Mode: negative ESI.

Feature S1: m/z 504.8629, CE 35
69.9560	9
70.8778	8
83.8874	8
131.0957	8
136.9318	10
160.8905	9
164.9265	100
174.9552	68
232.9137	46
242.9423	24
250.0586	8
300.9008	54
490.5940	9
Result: Reads as inorganic or metal-containing ion. Retention 12.2 min.

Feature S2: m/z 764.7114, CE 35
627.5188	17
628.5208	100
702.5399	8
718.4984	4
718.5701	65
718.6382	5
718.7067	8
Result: Best ion formula, uncertain: C48H94NO5-. Much of the strong signal is not assigned to this ion. The spectrum may be mixed. Retention 11.7 min.

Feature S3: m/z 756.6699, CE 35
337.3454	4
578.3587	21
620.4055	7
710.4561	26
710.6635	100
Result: Ion formula C45H90NO7-; adduct and structure open. Class: Sphingolipids. This scan alone may not settle the call. Retention 10.4 min.
Assigned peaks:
  337.3454: C23H45O-
  710.6635: C44H88NO5- (loss of CH2O2)

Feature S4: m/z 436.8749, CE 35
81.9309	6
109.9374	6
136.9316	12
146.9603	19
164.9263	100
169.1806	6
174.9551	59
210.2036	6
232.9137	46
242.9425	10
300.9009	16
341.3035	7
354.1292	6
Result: Reads as inorganic or metal-containing ion. Retention 12.5 min.

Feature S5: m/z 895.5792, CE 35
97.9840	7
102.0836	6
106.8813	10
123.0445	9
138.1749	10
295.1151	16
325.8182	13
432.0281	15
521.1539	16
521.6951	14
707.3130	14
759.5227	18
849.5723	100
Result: Mass differences fit CH2O2 to 849.5723. Retention 10.8 min.

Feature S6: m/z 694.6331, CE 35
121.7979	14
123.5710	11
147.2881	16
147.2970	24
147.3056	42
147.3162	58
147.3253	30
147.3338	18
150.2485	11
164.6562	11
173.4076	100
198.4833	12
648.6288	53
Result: Best ion formula, uncertain: C43H84NO5-. This scan alone may not settle the call. Much of the strong signal is not assigned to this ion. Retention 10.8 min.

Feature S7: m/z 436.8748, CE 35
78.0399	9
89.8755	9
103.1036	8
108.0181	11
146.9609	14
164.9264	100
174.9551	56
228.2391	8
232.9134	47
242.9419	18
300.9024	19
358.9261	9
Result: Reads as inorganic or metal-containing ion. Retention 11.4 min.

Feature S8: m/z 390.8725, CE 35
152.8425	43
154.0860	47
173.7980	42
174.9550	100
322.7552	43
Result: Reads as inorganic or metal-containing ion. Retention 12.0 min.

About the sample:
Sample origin: Homo sapiens
Acquired on: Obitrap ID-X Tribrid
Run details: time: 2-10 days (fresh, pre-placement); clinical group: deceased body donor; material: tibial bone; method: HILIC, negative ESI, metabolomics; decomposition stage: Fresh
Dataset: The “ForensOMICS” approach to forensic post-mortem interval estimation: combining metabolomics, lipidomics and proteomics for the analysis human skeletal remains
